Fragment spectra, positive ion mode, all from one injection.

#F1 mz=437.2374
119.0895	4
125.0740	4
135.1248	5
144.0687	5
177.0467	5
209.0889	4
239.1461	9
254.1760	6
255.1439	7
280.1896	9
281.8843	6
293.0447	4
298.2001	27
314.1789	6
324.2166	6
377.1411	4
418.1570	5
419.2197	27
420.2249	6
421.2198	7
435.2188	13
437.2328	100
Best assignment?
Ion formula probably C18H38NaO10+. Another ion of the same compound would help confirm this. Retention 152 s.

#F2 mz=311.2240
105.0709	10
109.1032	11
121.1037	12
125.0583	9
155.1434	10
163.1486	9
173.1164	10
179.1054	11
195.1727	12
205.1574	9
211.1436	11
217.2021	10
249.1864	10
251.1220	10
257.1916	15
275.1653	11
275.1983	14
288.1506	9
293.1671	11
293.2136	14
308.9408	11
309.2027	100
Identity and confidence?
Ion formula probably C18H31O4+. This scan alone may not settle the call. Retention 292 s.

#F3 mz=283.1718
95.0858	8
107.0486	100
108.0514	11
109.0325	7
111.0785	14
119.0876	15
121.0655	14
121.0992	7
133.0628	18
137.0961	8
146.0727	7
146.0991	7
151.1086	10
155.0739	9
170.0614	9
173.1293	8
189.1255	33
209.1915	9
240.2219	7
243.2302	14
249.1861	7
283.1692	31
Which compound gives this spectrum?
Ion formula probably C19H23O2+. This scan alone may not settle the call. Retention 257 s.
Peak formulas, by exact mass: 95.0858 C7H11+ | 107.0486 C7H7O+ | 111.0785 C7H11O+ | 121.0655 C8H9O+ | 121.0992 C9H13+ | 133.0628 C9H9O+ | 137.0961 C9H13O+ | 189.1255 C13H17O+ (loss of C6H6O) | 283.1692 C19H23O2+ (precursor)

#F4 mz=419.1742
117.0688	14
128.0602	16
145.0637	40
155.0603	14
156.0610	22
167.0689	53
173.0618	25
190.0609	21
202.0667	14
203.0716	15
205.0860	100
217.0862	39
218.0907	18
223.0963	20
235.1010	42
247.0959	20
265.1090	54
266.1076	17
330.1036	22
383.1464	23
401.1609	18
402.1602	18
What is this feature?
Reads as metal adduct ion. Retention 214 s.

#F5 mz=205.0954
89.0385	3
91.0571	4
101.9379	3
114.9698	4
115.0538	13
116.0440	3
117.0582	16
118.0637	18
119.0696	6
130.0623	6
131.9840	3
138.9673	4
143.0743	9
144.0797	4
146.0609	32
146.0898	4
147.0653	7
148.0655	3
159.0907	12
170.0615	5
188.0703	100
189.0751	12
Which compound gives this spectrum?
Likely Tryptophan, NC(Cc1c[nH]c2ccccc12)C(=O)O (C11H12N2O2, [M+H]+). Retention 81 s.
Possible structures for C11H12N2O2 [M+H]+ (probability): 0.89 Tryptophan, NC(Cc1c[nH]c2ccccc12)C(=O)O | 0.11 other
Peak formulas, by exact mass: 115.0538 C9H7+ (loss of C2H6N2O2) | 118.0637 C8H8N+ (*c1c[nH]c2ccccc12) | 144.0797 C10H10N+ (loss of CH3NO2) | 146.0609 C9H8NO+ (loss of C2H5NO) | 159.0907 C10H11N2+ tryptophan immonium | 188.0703 C11H10NO2+ (loss of NH3)

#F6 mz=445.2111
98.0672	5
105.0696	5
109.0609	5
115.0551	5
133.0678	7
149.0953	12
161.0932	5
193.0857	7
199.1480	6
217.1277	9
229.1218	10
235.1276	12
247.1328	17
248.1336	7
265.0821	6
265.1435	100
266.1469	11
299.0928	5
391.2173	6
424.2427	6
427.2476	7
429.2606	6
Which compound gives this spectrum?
C21H33O10+; most likely C21H32O10 as [M+H]+. No structure assigned. Retention 147 s.
Possible structures for C21H32O10 [M+H]+ (probability): 0.45 dihydrophaseic acid 4-O-glucoside, CC(C=CC1(O)C2(C)COC1(C)CC(OC1OC(CO)C(O)C(O)C1O)C2)=CC(=O)O | 0.55 other
Peak formulas, by exact mass: 105.0696 C8H9+ | 115.0551 C9H7+ | 149.0953 C10H13O+ | 193.0857 C11H13O3+ | 199.1480 C15H19+ | 229.1218 C15H17O2+ | 247.1328 C15H19O3+ | 265.1435 C15H21O4+ | 299.0928 C10H19O10+

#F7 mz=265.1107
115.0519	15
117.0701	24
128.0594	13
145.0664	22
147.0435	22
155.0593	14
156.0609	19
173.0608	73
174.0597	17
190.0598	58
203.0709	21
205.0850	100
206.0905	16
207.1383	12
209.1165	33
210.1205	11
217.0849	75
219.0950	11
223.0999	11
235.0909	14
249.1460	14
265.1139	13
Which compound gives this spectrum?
Reads as metal adduct ion. Retention 180 s.

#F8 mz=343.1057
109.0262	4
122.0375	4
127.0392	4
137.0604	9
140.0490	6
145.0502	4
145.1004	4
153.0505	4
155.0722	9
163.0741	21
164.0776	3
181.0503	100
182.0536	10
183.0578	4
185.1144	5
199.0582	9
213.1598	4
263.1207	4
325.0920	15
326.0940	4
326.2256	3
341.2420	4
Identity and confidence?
Ion formula probably C15H19O9+. Retention 168 s.
Peak formulas, by exact mass: 137.0604 C8H9O2+ | 163.0741 C10H11O2+ | 181.0503 C9H9O4+ | 199.0582 C9H11O5+ | 325.0920 C15H17O8+ (loss of H2O)

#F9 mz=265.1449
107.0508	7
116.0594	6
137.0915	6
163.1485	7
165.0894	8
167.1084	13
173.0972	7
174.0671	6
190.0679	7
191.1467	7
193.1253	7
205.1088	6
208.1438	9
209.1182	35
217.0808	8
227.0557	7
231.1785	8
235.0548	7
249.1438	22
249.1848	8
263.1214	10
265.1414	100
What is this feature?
Ion formula probably C15H21O4+. Retention 183 s.

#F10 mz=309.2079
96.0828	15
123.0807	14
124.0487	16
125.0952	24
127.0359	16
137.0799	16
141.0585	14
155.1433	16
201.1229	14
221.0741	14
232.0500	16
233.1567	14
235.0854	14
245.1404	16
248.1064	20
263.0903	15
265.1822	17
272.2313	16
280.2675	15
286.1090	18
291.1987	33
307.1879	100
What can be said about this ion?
Ion formula probably C18H29O4+. This scan alone may not settle the call. Retention 306 s.

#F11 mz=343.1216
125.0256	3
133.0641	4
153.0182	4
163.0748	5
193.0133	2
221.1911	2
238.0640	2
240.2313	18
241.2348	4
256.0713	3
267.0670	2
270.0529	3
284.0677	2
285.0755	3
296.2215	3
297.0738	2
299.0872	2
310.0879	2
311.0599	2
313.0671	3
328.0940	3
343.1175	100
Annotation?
Likely calcium adduct ion: CaC18H23O4+. Retention 280 s.

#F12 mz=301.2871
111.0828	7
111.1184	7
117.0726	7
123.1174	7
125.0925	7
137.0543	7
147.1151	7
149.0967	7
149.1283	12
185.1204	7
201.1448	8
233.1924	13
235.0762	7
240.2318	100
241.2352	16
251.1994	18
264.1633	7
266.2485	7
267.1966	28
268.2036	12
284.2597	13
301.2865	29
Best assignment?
C17H37N2O2+; most likely C17H36N2O2 as [M+H]+. No structure assigned. This scan alone may not settle the call. Retention 275 s.
Possible structures for C17H36N2O2 [M+H]+ (probability): 0.40 lauramidopropyl dimethylamine oxide, CCCCCCCCCCCC(=O)NCCC[N+](C)(C)[O-] | 0.60 other
Peak formulas, by exact mass: 123.1174 C9H15+ | 147.1151 C11H15+ | 149.0967 C10H13O+ | 149.1283 C6H17N2O2+ | 240.2318 C15H30NO+ (loss of C2H7NO) | 266.2485 C17H32NO+ (loss of H2O + NH3) | 284.2597 C17H34NO2+ (loss of NH3) | 301.2865 C17H37N2O2+ (precursor)

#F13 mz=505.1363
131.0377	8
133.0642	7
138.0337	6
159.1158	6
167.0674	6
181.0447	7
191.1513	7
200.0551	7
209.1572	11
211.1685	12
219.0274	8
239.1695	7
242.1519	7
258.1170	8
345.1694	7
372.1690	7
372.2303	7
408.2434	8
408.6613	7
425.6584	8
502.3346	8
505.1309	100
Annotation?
Ion formula probably C22H26NaO12+. Another ion of the same compound would help confirm this. Retention 169 s.

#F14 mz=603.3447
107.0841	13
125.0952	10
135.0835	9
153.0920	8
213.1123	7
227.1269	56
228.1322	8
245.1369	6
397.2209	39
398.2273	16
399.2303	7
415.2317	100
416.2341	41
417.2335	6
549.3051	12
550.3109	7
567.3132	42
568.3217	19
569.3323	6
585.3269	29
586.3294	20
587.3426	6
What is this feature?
Ion formula probably C30H51O12+. Retention 311 s.
Peak formulas, by exact mass: 107.0841 C8H11+ | 125.0952 C8H13O+ | 153.0920 C9H13O2+ | 213.1123 C11H17O4+ | 227.1269 C12H19O4+ | 245.1369 C12H21O5+ | 397.2209 C21H33O7+ | 415.2317 C21H35O8+ | 549.3051 C30H45O9+ (loss of 3 H2O) | 567.3132 C30H47O10+ (loss of 2 H2O) | 585.3269 C30H49O11+ (loss of H2O)

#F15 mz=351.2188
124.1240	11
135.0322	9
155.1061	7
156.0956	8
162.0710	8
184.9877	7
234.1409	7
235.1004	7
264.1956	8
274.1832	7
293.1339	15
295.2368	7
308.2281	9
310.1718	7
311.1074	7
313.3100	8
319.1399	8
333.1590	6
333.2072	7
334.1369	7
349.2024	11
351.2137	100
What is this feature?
Ion formula probably C20H31O5+. This scan alone may not settle the call. Retention 199 s.

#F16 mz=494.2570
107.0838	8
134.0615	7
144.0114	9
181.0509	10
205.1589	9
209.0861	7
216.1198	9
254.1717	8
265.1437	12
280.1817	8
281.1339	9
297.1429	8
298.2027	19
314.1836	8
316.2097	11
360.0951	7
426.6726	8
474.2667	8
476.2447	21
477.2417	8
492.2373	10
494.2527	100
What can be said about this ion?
Ion formula probably C20H41NNaO11+. Another ion of the same compound would help confirm this. Retention 153 s.
Peak formulas, by exact mass: 144.0114 CH6NO7+ | 205.1589 C14H21O+ | 265.1437 C15H21O4+ | 476.2447 C20H39NNaO10+ (loss of H2O) | 494.2527 C20H41NNaO11+ (precursor)

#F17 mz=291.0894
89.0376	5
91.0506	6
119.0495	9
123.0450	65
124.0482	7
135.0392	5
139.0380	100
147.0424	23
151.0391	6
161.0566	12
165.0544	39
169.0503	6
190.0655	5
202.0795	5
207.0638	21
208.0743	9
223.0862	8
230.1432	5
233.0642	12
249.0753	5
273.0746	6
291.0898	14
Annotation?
Likely epicatechin, Oc1cc(O)c2c(c1)OC(c1ccc(O)c(O)c1)C(O)C2 (C15H14O6, [M+H]+). Retention 122 s.
Possible structures for C15H14O6 [M+H]+ (probability): 0.80 epicatechin, Oc1cc(O)c2c(c1)OC(c1ccc(O)c(O)c1)C(O)C2 | 0.20 other
Peak formulas, by exact mass: 89.0376 C7H5+ | 119.0495 C8H7O+ | 123.0450 C7H7O2+ | 139.0380 C7H7O3+ | 147.0424 C9H7O2+ | 151.0391 C8H7O3+ | 165.0544 C9H9O3+ | 169.0503 C8H9O4+ | 207.0638 C11H11O4+ (loss of C4H4O2) | 249.0753 C13H13O5+ (loss of C2H2O) | 273.0746 C15H13O5+ (loss of H2O)

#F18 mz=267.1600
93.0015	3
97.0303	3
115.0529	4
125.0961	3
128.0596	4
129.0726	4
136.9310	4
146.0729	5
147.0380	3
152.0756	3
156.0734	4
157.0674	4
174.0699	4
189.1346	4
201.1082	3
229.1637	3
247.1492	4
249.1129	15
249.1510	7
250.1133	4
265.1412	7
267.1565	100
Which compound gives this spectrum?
Ion formula probably C15H23O4+. This scan alone may not settle the call. Retention 171 s.

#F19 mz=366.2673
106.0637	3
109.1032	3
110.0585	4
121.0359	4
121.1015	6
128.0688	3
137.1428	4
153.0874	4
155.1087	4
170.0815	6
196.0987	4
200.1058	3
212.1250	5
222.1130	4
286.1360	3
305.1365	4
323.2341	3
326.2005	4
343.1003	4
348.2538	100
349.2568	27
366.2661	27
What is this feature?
Ion formula probably C21H36NO4+. Retention 298 s.
Peak formulas, by exact mass: 121.1015 C9H13+ | 170.0815 C8H12NO3+ | 212.1250 C11H18NO3+ | 348.2538 C21H34NO3+ (loss of H2O) | 366.2661 C21H36NO4+ (precursor)

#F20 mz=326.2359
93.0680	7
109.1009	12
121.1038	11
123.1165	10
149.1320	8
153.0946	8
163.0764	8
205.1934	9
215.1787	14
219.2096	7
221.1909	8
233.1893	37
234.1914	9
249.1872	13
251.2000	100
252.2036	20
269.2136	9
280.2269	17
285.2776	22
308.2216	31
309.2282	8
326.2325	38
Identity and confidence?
Ion formula probably C18H32NO4+. Retention 190 s.
Peak formulas, by exact mass: 93.0680 C7H9+ | 109.1009 C8H13+ | 123.1165 C9H15+ | 149.1320 C11H17+ | 205.1934 C15H25+ | 215.1787 C16H23+ | 219.2096 C16H27+ | 221.1909 C15H25O+ | 233.1893 C16H25O+ (loss of C2H7NO3) | 251.2000 C16H27O2+ (loss of C2H5NO2) | 280.2269 C17H30NO2+ (loss of CH2O2) | 308.2216 C18H30NO3+ (loss of H2O) | 326.2325 C18H32NO4+ (precursor)

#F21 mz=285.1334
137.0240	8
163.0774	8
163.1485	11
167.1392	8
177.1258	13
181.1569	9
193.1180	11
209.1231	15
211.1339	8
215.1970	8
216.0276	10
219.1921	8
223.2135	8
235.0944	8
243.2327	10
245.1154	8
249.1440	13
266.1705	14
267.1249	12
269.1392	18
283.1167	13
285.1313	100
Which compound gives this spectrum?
Ion formula probably C12H22NaO6+. Another ion of the same compound would help confirm this. Retention 176 s.

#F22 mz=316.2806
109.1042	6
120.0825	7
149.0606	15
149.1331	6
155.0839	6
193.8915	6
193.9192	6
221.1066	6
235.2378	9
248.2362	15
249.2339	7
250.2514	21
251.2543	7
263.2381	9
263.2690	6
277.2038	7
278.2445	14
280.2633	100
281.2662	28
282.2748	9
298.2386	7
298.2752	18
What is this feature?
Ion formula probably C18H38NO3+. This scan alone may not settle the call. Retention 284 s.
Peak formulas, by exact mass: 149.1331 C11H17+ | 248.2362 C17H30N+ (loss of CH8O3) | 250.2514 C17H32N+ (loss of CH6O3) | 263.2381 C18H31O+ (loss of 2 H2O + NH3) | 280.2633 C18H34NO+ (loss of 2 H2O) | 298.2752 C18H36NO2+ (loss of H2O)

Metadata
Source: Homo sapiens
MS platform: maXis
Material: skin swab
Project: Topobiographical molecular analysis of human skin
